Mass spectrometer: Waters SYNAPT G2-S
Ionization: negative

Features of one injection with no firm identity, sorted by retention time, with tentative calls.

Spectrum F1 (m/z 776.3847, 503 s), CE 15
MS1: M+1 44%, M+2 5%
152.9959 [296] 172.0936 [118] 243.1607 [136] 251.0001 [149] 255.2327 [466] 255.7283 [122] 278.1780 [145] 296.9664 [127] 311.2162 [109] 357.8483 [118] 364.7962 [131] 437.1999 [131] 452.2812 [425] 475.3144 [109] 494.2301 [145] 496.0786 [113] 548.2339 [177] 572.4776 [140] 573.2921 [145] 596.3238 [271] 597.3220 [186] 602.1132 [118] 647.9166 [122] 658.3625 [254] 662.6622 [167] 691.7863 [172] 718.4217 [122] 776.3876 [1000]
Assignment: Precursor loses C6H12O6 to 596.3238, C12H20O10 to 452.2812.

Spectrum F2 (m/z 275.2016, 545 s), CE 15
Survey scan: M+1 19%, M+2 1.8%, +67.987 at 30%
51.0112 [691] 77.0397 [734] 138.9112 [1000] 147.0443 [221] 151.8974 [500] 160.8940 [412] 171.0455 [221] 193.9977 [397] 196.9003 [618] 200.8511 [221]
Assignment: Ion formula probably C18H27O2-. Much of the strong signal is not assigned to this ion.

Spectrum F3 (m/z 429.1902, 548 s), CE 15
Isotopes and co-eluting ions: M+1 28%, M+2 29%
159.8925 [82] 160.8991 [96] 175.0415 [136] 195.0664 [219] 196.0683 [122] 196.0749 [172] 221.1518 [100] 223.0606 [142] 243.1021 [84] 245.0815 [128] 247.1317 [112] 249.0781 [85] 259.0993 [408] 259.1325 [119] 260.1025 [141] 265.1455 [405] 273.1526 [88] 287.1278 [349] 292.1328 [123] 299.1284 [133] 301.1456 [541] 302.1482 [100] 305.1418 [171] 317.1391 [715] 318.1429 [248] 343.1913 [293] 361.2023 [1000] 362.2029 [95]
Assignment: Precursor loses C3H2O3 to 343.1913.

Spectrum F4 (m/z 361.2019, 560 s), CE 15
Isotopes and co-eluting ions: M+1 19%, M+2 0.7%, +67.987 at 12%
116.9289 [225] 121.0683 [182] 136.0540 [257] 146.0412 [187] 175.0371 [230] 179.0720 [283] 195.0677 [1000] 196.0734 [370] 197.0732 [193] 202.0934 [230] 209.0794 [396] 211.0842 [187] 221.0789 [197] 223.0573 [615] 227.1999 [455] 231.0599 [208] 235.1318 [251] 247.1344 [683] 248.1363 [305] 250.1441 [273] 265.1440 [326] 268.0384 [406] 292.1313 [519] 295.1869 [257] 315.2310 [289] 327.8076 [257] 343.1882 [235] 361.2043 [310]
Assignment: Ion formula probably C21H29O5-. Much of the strong signal is not assigned to this ion.

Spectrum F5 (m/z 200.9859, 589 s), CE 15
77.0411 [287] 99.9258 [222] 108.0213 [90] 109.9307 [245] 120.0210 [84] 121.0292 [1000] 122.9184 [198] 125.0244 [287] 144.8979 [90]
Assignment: Ion formula probably C7H5O5S-. Estimated probability 0.68. The spectrum may be mixed.
Annotated peaks: m/z 125.0244 C6H5O3- (CO2S lost); m/z 121.0292 C7H5O2- (SO3 lost); m/z 77.0411 C6H5-
Chance of each structure for C7H6O5S [M-H]-: O=Cc1cccc(OS(=O)(=O)O)c1: 0.20; 5-formyl-2-hydroxybenzenesulfonic acid, O=Cc1ccc(O)c(S(=O)(=O)O)c1: 0.10; Cc1c(O)ccc2c1OS(=O)(=O)O2: 0.07; not listed: 0.63

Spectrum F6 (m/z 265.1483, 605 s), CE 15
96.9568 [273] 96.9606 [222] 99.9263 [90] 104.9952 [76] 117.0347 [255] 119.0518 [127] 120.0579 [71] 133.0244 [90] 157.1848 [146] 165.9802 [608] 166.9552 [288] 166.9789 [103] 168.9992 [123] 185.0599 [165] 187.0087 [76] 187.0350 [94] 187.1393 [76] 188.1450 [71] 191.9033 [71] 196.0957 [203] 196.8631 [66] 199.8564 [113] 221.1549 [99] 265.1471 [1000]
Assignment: Ion formula probably C12H25O4S-. The call may need more than this one scan. Much of the strong signal is not assigned to this ion. The spectrum may be mixed.

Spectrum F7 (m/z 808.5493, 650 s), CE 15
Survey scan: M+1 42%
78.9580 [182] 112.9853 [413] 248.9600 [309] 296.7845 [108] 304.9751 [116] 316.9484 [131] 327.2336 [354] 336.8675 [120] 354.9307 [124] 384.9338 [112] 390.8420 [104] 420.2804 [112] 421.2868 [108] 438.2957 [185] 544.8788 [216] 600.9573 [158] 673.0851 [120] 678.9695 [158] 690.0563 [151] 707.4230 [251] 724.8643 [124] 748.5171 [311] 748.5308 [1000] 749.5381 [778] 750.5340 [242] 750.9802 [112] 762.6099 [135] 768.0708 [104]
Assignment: A weak lead: PE O-38:6, C43H76NO7P, [M+CH3COO]-. Estimated probability 0.58.
Annotated peaks: m/z 748.5308 C43H75NO7P- (C2H4O2 lost); m/z 707.4230 C39H64O9P-; m/z 78.9580 O3P-

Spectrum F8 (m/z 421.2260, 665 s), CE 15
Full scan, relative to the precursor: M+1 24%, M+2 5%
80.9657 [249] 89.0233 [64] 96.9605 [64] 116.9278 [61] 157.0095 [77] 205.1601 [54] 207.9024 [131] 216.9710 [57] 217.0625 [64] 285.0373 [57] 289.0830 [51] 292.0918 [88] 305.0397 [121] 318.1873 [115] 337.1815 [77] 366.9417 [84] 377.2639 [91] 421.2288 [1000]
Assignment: The ion is C20H37O7S-. This scan alone may not settle the call.

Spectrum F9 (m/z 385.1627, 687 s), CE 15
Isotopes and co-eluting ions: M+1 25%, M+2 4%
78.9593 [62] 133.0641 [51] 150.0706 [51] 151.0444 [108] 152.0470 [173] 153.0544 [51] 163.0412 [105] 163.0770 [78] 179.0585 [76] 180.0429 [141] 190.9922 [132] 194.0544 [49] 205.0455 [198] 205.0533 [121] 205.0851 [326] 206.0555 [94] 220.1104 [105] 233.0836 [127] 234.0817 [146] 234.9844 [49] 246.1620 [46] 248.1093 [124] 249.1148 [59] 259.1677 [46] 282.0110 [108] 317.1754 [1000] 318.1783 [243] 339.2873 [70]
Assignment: Ion formula probably C20H26NaO6-. Another ion of the same compound would help confirm this. Estimated probability 0.63.
Annotated peaks: m/z 233.0836 C13H13O4-; m/z 205.0851 C10H14NaO3-; m/z 163.0770 C10H11O2-; m/z 163.0412 C9H7O3-; m/z 133.0641 C7H10NaO-

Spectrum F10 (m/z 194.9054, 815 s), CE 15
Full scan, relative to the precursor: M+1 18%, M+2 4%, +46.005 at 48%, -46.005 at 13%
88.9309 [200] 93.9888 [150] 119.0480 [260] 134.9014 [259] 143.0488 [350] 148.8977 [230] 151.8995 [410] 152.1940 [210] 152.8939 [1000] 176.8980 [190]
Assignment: Precursor loses C2H2O to 152.8939, HNCO to 151.8995.
